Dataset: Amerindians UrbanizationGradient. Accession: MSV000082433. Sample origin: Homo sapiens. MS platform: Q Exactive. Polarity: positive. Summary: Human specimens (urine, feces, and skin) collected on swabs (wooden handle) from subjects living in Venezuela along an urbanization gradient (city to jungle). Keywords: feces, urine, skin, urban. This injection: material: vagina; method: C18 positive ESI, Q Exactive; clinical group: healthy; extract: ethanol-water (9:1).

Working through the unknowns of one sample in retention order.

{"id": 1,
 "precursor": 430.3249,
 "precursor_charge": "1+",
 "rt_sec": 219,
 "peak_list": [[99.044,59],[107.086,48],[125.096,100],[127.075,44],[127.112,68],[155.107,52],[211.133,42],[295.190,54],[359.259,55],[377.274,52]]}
Fragments with one fitting formula: 107.086 C8H11+. No confident formula. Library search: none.

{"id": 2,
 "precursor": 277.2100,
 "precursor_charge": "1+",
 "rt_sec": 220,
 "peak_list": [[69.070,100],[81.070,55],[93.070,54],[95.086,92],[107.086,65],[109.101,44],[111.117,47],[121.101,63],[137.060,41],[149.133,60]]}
Fragments with one fitting formula: 69.070 C5H9+. No confident formula. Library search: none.

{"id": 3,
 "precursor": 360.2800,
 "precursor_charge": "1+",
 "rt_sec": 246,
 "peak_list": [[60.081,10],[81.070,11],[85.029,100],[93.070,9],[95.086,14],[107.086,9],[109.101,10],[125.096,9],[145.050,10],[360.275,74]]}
Fragments with one fitting formula: 109.101 C8H13+, 107.086 C8H11+, 95.086 C7H11+, 93.070 C7H9+, 85.029 C4H5O2+, 81.070 C6H9+, 60.081 C3H10N+. No confident formula. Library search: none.

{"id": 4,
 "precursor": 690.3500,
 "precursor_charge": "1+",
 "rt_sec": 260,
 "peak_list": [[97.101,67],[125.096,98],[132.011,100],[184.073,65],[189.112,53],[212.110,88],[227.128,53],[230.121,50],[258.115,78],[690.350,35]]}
Fragments with one fitting formula: 97.101 C7H13+. Formula candidates: C33H56NO12S+ (100% of fragment height). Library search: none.

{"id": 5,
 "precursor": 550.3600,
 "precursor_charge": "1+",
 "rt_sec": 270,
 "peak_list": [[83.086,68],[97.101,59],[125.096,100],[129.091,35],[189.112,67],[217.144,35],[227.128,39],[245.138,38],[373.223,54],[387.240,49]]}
C27H52NO10+; most likely C27H48O10 as [M+NH4]+. No structure assigned. This scan alone may not settle the call. Confidence 0.72.
Peak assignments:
83.086 C6H11+
97.101 C7H13+
125.096 C8H13O+
129.091 C7H13O2+
189.112 C9H17O4+
217.144 C11H21O4+
227.128 C12H19O4+
245.138 C12H21O5+
373.223 C19H33O7+
387.240 C20H35O7+

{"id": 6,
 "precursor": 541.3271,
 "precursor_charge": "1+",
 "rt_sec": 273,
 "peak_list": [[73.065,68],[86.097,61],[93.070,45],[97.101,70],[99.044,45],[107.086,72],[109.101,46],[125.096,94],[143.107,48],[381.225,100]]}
Fragments with one fitting formula: 109.101 C8H13+, 107.086 C8H11+, 97.101 C7H13+, 93.070 C7H9+, 86.097 C5H12N+, 73.065 C4H9O+. No confident formula. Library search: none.

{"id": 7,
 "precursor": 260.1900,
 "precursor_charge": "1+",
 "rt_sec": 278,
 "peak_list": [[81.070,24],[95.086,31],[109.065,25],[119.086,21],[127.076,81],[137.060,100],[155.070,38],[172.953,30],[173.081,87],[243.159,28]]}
Fragments with one fitting formula: 95.086 C7H11+, 81.070 C6H9+. No confident formula. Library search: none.

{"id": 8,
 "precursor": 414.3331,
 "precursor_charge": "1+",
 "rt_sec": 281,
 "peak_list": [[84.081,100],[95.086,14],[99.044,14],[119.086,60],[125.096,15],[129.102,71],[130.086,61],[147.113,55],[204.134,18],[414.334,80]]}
Fragments with one fitting formula: 147.113 C6H15N2O2+, 119.086 C9H11+, 95.086 C7H11+, 84.081 C5H10N+. Formula candidates: C22H44N3O4+ (100% of fragment height). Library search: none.

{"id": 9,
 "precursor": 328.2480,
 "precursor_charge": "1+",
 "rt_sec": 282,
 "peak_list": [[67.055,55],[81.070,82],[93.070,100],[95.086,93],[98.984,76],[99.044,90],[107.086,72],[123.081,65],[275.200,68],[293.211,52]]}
Tentative composition C18H34NO4+. Confidence 0.74.
Peak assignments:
67.055 C5H7+
81.070 C6H9+
93.070 C7H9+
95.086 C7H11+
99.044 C5H7O2+
107.086 C8H11+
123.081 C8H11O+
275.200 C18H27O2+ (loss of 2 H2O + NH3)
293.211 C18H29O3+ (loss of H2O + NH3)

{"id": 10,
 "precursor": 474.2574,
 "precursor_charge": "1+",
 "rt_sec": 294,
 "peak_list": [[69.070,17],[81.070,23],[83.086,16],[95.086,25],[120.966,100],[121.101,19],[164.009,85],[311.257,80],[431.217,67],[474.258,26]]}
Composition C21H42NNaO7P+; not identified further. Confidence 0.99.
Peak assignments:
69.070 C5H9+
81.070 C6H9+
83.086 C6H11+
95.086 C7H11+
164.009 C2H8NNaO4P+
431.217 C19H37NaO7P+ (loss of C2H5N)
474.258 precursor

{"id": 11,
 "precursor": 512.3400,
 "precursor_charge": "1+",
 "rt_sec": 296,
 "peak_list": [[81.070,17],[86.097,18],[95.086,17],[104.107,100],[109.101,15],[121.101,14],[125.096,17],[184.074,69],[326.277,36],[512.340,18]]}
Fragments with one fitting formula: 109.101 C8H13+, 104.107 C5H14NO+, 95.086 C7H11+, 86.097 C5H12N+, 81.070 C6H9+. No confident formula. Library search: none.

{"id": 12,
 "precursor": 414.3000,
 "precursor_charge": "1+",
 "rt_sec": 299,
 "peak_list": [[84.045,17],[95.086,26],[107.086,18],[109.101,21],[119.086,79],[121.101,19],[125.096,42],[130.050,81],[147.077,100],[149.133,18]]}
Tentative composition C26H40NO3+. Class: Steroids and steroid derivatives. This scan alone may not settle the call. Confidence 0.77.
Peak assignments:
84.045 C4H6NO+
95.086 C7H11+
107.086 C8H11+
109.101 C8H13+
119.086 C9H11+
125.096 C8H13O+
130.050 C5H8NO3+
149.133 C11H17+

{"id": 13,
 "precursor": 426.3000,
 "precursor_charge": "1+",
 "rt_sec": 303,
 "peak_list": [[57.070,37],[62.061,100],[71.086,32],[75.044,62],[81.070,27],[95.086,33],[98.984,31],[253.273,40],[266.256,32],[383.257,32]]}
Fragments with one fitting formula: 95.086 C7H11+, 81.070 C6H9+, 75.044 C3H7O2+, 71.086 C5H11+, 62.061 C2H8NO+, 57.070 C4H9+. No confident formula. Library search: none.

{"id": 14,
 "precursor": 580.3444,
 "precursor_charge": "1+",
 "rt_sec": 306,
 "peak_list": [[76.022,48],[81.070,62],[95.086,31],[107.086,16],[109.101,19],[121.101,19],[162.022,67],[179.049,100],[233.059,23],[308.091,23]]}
C30H50N3O6S+; most likely C30H49N3O6S as [M+H]+. No structure assigned. Confidence 0.89.
Structure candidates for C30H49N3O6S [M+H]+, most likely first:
CC(C)=CCCC(C)=CCCC(C)=CCCC(C)=CCSCC(NC(=O)CCC(N)C(=O)O)C(=O)NCC(=O)O 0.47
CC(C)=CCCC(C)=CCCC(C)=CCCC(C)=CCNC(CCC(=O)NC(CS)C(=O)NCC(=O)O)C(=O)O 0.14
not listed 0.39
Peak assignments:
76.022 C2H6NS+
81.070 C6H9+
95.086 C7H11+
107.086 C8H11+
109.101 C8H13+
162.022 C5H8NO3S+

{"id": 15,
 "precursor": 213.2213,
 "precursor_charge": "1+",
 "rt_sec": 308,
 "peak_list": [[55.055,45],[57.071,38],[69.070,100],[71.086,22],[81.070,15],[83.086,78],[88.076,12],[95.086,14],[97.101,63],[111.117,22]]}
C14H29O+; most likely C14H28O as [M+H]+. No structure assigned. Confidence 0.88.
Peak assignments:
55.055 C4H7+
57.071 C4H9+
69.070 C5H9+
71.086 C5H11+
81.070 C6H9+
83.086 C6H11+
95.086 C7H11+
97.101 C7H13+
111.117 C8H15+

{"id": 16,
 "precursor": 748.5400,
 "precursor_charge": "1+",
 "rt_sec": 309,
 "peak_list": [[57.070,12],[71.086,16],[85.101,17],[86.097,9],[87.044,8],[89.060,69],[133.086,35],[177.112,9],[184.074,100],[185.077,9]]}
Fragments with one fitting formula: 89.060 C4H9O2+, 87.044 C4H7O2+, 86.097 C5H12N+, 85.101 C6H13+, 71.086 C5H11+, 57.070 C4H9+. No confident formula. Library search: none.

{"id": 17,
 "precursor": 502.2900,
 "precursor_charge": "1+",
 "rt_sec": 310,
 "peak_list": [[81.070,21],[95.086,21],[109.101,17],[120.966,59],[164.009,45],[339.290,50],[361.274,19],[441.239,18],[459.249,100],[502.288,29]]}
C23H46NNaO7P+; most likely C23H46NO7P as [M+Na]+. No structure assigned. Confidence 0.96.
Peak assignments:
81.070 C6H9+
95.086 C7H11+
109.101 C8H13+
164.009 C2H8NNaO4P+
339.290 C21H39O3+
441.239 C21H39NaO6P+ (loss of C2H7NO)
459.249 C21H41NaO7P+ (loss of C2H5N)
502.288 precursor

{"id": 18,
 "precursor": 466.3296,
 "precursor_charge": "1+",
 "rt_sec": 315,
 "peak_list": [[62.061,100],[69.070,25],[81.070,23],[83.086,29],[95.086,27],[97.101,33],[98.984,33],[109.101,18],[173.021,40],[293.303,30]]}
C23H49NO6P+; most likely C23H48NO6P as [M+H]+. No structure assigned. Confidence 0.95.
Peak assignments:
62.061 C2H8NO+
69.070 C5H9+
81.070 C6H9+
83.086 C6H11+
95.086 C7H11+
97.101 C7H13+
98.984 H4O4P+
109.101 C8H13+
173.021 C3H10O6P+

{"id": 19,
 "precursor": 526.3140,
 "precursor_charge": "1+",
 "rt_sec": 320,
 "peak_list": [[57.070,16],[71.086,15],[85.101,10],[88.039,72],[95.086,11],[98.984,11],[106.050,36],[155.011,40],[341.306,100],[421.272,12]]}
A weak lead: LPS 18:0, C24H48NO9P, [M+H]+. Confidence 0.70.
Peak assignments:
57.070 C4H9+
71.086 C5H11+
85.101 C6H13+
88.039 C3H6NO2+
95.086 C7H11+
98.984 H4O4P+
106.050 C3H8NO3+
155.011 C3H8O5P+
341.306 C21H41O3+
421.272 C21H42O6P+

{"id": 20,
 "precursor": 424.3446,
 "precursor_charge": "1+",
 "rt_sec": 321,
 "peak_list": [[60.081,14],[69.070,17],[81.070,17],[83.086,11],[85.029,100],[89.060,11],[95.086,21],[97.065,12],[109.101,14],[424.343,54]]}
Tentative composition C25H46NO4+. This scan alone may not settle the call. Confidence 0.62.
Peak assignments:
60.081 C3H10N+
69.070 C5H9+
81.070 C6H9+
83.086 C6H11+
85.029 C4H5O2+
95.086 C7H11+
97.065 C6H9O+
109.101 C8H13+
424.343 precursor

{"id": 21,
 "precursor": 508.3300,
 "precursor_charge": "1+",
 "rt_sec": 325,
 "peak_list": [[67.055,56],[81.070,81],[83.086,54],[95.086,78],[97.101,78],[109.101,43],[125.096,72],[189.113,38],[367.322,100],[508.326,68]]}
Fragments with one fitting formula: 109.101 C8H13+, 97.101 C7H13+, 95.086 C7H11+, 83.086 C6H11+, 81.070 C6H9+, 67.055 C5H7+. Formula candidates: C25H50NO7S+ (100% of fragment height). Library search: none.

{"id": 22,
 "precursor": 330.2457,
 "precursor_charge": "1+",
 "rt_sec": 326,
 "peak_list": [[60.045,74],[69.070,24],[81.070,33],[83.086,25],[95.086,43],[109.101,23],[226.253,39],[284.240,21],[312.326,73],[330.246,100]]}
C18H36NO2S+; most likely C18H35NO2S as [M+H]+. No structure assigned. Class: Carboxylic acids and derivatives. Confidence 0.87.
Structure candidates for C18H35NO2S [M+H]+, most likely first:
CCCCCCCCCCCCCCC1NC(C(=O)O)CS1 (in silico) 0.22
not listed 0.78
Peak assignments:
60.045 C2H6NO+
69.070 C5H9+
81.070 C6H9+
83.086 C6H11+
95.086 C7H11+
109.101 C8H13+
226.253 C15H32N+
284.240 C17H34NS+ (loss of CH2O2)
330.246 precursor

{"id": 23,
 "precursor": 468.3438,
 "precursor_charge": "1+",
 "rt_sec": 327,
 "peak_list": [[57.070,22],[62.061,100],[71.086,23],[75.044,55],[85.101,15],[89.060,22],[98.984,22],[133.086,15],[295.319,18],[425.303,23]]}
Probably LPE O-18:0, C23H50NO6P, as [M+H]+. Confidence 0.71.
Peak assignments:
57.070 C4H9+
62.061 C2H8NO+
71.086 C5H11+
75.044 C3H7O2+
85.101 C6H13+
98.984 H4O4P+
425.303 C21H46O6P+ (loss of C2H5N)

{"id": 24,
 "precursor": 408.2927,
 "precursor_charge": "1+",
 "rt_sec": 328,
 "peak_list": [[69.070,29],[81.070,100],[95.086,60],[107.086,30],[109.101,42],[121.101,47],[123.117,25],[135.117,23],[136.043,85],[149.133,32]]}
Tentative composition C24H42NO2S+. Confidence 0.74.
Structure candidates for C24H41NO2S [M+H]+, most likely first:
COC(=O)C(CS)NCC=C(C)CCC=C(C)CCC=C(C)CCC=C(C)C 0.48
COC(=O)C(N)CSCC=C(C)CCC=C(C)CCC=C(C)CCC=C(C)C 0.05
COC(=O)C(N)CSC(C=C(C)CCC=C(C)C)CC=C(C)CCC=C(C)C 0.04
not listed 0.43
Peak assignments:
69.070 C5H9+
81.070 C6H9+
95.086 C7H11+
107.086 C8H11+
109.101 C8H13+
123.117 C9H15+
135.117 C10H15+
136.043 C4H10NO2S+
149.133 C11H17+

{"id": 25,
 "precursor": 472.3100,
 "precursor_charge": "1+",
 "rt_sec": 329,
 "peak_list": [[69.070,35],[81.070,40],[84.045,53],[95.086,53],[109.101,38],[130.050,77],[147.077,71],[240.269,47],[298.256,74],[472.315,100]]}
Tentative composition C21H46NO10+. The call may need more than this one scan. Confidence 0.54.
Peak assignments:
69.070 C5H9+
81.070 C6H9+
95.086 C7H11+
109.101 C8H13+
240.269 C16H34N+
472.315 precursor

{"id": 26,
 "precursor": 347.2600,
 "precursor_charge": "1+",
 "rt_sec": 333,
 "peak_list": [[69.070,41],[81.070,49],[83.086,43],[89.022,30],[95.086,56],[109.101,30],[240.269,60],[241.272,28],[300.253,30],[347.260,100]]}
Tentative composition C22H35O3+. This scan alone may not settle the call.

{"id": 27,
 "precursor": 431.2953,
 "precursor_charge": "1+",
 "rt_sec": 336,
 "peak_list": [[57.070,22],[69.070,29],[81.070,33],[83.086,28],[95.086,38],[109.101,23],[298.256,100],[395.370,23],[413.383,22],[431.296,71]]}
Fragments with one fitting formula: 109.101 C8H13+, 95.086 C7H11+, 83.086 C6H11+, 81.070 C6H9+, 69.070 C5H9+, 57.070 C4H9+. No confident formula. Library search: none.

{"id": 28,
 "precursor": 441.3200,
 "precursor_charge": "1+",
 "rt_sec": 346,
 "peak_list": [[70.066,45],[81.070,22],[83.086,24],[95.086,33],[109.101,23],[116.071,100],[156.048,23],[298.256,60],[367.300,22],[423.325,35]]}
Fragments with one fitting formula: 116.071 C5H10NO2+, 109.101 C8H13+, 95.086 C7H11+, 83.086 C6H11+, 81.070 C6H9+, 70.066 C4H8N+. No confident formula. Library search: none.

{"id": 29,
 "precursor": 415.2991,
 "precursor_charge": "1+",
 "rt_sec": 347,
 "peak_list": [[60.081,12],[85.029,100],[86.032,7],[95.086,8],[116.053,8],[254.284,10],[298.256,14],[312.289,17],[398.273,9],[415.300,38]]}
C22H43N2O3S+; most likely C22H42N2O3S as [M+H]+. No structure assigned. Class: Carboxylic acids and derivatives. This scan alone may not settle the call. Confidence 0.86.
Structure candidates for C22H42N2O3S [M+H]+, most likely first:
CCCCCCCCCCCCCCCC1NC(C(=O)NC(C)C(=O)O)CS1 (in silico) 0.14
not listed 0.86
Peak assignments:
60.081 C3H10N+
85.029 C4H5O2+
95.086 C7H11+
116.053 C5H10NS+
254.284 C17H36N+
298.256 C18H36NS+
312.289 C19H38NO2+
398.273 C22H40NO3S+ (loss of NH3)
415.300 precursor

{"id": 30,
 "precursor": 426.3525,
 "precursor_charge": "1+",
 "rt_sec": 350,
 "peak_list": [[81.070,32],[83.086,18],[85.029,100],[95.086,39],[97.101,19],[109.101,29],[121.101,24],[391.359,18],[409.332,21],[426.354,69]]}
Fragments with one fitting formula: 109.101 C8H13+, 97.101 C7H13+, 95.086 C7H11+, 85.029 C4H5O2+, 83.086 C6H11+, 81.070 C6H9+. No confident formula. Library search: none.

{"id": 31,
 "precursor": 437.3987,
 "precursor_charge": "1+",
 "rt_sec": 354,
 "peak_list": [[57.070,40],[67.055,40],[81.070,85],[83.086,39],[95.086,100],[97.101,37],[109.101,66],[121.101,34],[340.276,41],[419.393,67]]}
A weak lead: FA 28:2;O, C28H52O3, [M+H]+. Confidence 0.57.
Peak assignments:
57.070 C4H9+
67.055 C5H7+
81.070 C6H9+
83.086 C6H11+
95.086 C7H11+
97.101 C7H13+
109.101 C8H13+

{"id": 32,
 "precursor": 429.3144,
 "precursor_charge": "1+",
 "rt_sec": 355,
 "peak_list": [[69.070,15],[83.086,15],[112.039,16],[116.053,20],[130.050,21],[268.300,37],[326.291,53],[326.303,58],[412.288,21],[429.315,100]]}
Tentative composition C23H45N2O3S+. Confidence 0.58.
Structure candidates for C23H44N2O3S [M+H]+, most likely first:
CCCCCCCCCCCCCCCCCC1NC(C(=O)NCC(=O)O)CS1 (in silico) 0.12
not listed 0.88
Peak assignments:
69.070 C5H9+
83.086 C6H11+
112.039 C5H6NO2+
116.053 C5H10NS+
130.050 C5H8NO3+
268.300 C18H38N+
412.288 C23H42NO3S+ (loss of NH3)
429.315 precursor

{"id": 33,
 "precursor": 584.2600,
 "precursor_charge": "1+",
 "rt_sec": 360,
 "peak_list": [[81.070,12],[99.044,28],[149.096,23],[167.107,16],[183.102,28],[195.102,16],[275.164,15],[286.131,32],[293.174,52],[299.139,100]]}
Fragments with one fitting formula: 81.070 C6H9+. No confident formula. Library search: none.

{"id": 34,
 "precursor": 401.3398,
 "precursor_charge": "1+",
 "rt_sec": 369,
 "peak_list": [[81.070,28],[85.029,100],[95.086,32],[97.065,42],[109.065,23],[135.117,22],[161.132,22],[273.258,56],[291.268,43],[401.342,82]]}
Tentative composition C27H45O2+. Confidence 0.81.
Structure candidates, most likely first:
7alpha,25-dihydroxycholesterol, CC(CCCC(C)(C)O)C1CCC2C3C(O)C=C4CC(O)CCC4(C)C3CCC12C as [M+H-H2O]+ 0.21
25-epoxycholesterol, CC(CCC1OC1(C)C)C1CCC2C3CC=C4CC(O)CCC4(C)C3CCC12C as [M+H]+ 0.07
Calcidiol, C=C1CCC(O)CC1=CC=C1CCCC2(C)C1CCC2C(C)CCCC(C)(C)O as [M+H]+ 0.04
not listed 0.68
Peak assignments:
81.070 C6H9+
85.029 C4H5O2+
95.086 C7H11+
97.065 C6H9O+
109.065 C7H9O+
135.117 C10H15+
161.132 C12H17+
273.258 C20H33+
291.268 C20H35O+
401.342 precursor
